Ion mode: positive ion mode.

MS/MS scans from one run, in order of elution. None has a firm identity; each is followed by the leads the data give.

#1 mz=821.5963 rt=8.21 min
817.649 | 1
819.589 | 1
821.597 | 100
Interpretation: Best ion formula, uncertain: C42H86NaO13+. Another ion of the same compound would help confirm this.

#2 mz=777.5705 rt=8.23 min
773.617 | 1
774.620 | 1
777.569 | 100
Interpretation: Best ion formula, uncertain: C40H82NaO12+. Another ion of the same compound would help confirm this.

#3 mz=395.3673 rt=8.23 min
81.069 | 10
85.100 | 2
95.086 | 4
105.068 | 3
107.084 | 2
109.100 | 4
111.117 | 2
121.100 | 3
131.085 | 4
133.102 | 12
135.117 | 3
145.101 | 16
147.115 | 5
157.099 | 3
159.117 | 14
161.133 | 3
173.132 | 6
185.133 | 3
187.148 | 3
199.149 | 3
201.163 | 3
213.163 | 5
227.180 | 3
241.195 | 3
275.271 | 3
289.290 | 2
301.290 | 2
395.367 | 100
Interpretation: Best ion formula, uncertain: C29H47+. Likely class: Steroids and steroid derivatives. Confidence 0.88.
Chance of each structure: Ikshusterol, CCC(CCC(C)C1CCC2C3C(O)C=C4CC(O)CCC4(C)C3CCC12C)C(C)C as [M+H-2H2O]+: 19%; Stigmast-4-ene-3,6-diol, CCC(CCC(C)C1CCC2C3CC(O)C4=CC(O)CCC4(C)C3CCC12C)C(C)C as [M+H-2H2O]+: 4%; CCC(CCC(C)C1CCC2C3C=CC4=CC=CCC4(C)C3CCC12C)C(C)C as [M+H]+: 4%; none of these: 73%

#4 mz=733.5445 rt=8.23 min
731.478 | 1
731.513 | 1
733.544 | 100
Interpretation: Best ion formula, uncertain: C38H78NaO11+. Another ion of the same compound would help confirm this.

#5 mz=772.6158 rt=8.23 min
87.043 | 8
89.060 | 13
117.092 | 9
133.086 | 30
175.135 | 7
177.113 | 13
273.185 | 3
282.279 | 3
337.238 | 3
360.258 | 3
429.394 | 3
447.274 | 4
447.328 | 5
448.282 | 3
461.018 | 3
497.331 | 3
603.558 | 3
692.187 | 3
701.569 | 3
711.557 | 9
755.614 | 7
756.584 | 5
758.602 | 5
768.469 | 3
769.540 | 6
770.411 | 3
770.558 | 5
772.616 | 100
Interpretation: Ion formula C40H86NO12+; adduct and structure open. Likely class: Organooxygen compounds. A better scan would help confirm this. Confidence 0.96.

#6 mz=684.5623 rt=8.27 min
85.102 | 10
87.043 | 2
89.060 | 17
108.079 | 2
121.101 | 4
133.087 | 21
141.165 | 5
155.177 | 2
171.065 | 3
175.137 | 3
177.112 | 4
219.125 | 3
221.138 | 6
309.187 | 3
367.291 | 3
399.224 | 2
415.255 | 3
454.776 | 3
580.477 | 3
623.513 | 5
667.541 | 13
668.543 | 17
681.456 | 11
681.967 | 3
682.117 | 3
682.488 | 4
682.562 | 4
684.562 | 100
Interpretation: Likely formula C36H74O10 ([M+NH4]+, ion C36H78NO10+).

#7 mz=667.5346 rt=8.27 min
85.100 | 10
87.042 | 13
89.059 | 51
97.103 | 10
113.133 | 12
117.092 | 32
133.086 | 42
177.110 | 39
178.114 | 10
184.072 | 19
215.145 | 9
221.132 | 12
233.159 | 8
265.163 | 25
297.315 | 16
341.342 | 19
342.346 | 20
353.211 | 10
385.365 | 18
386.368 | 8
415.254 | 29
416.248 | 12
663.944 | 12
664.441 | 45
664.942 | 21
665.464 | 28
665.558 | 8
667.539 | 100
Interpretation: By mass alone: 133.086 C6H13O3+, 113.133 C8H17+, 89.059 C4H9O2+. Possible markers: 133.086 (polyethylene glycol unit), 89.059 (polyethylene glycol unit).

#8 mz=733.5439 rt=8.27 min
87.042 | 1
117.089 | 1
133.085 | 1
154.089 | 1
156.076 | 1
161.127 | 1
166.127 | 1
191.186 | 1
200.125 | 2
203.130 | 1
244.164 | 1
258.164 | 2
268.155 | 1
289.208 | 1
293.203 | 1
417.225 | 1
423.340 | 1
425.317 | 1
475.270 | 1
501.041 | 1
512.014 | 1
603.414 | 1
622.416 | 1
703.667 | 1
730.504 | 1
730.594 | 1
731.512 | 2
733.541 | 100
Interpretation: Best ion formula, uncertain: C38H78NaO11+. Another ion of the same compound would help confirm this.

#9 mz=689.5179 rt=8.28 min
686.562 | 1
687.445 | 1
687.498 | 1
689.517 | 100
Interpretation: Best ion formula, uncertain: C36H74NaO10+. Another ion of the same compound would help confirm this.

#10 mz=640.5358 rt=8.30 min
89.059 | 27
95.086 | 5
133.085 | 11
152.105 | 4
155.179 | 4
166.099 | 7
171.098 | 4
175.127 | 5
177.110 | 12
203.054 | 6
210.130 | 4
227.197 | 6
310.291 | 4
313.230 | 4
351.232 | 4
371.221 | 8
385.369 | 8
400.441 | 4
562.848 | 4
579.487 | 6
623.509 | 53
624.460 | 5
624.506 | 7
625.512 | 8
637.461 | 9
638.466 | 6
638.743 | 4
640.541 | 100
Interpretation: Precursor loses NH3 to 623.509. By mass alone: 155.179 C11H23+, 95.086 C7H11+.

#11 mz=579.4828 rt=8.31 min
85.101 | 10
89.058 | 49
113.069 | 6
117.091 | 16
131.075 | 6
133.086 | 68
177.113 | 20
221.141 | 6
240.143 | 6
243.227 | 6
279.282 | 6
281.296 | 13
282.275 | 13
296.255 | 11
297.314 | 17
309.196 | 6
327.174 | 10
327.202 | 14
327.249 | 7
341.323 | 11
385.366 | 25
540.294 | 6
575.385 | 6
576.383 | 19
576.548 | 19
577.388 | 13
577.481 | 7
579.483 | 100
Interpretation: Best ion formula, uncertain: C32H67O8+.

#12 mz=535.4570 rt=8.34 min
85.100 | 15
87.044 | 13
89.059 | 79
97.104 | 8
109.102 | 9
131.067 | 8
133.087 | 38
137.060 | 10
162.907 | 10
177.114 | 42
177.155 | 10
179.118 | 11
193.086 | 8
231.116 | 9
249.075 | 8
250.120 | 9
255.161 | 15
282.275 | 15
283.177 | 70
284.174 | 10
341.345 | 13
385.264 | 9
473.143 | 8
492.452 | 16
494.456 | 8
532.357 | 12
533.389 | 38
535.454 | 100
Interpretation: Best ion formula, uncertain: C30H63O7+.

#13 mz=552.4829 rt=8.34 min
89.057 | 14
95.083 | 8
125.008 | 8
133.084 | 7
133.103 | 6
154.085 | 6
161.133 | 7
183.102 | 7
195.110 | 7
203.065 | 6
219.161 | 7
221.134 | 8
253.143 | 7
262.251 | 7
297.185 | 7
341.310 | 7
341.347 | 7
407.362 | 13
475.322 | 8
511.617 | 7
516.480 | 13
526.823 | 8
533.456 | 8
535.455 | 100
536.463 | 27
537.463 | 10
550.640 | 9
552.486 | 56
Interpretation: Precursor loses NH3 to 535.455. By mass alone: 161.133 C12H17+.

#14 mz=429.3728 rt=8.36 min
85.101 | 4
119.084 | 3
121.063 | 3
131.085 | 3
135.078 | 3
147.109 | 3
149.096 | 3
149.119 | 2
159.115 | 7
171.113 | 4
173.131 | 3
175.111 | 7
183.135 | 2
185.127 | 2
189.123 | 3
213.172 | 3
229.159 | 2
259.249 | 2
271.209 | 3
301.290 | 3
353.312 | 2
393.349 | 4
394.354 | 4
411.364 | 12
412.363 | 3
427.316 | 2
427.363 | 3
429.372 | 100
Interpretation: Best ion formula, uncertain: C29H49O2+.

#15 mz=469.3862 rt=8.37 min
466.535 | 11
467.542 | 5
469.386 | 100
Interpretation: Best ion formula, uncertain: C26H54NaO5+. Another ion of the same compound would help confirm this.
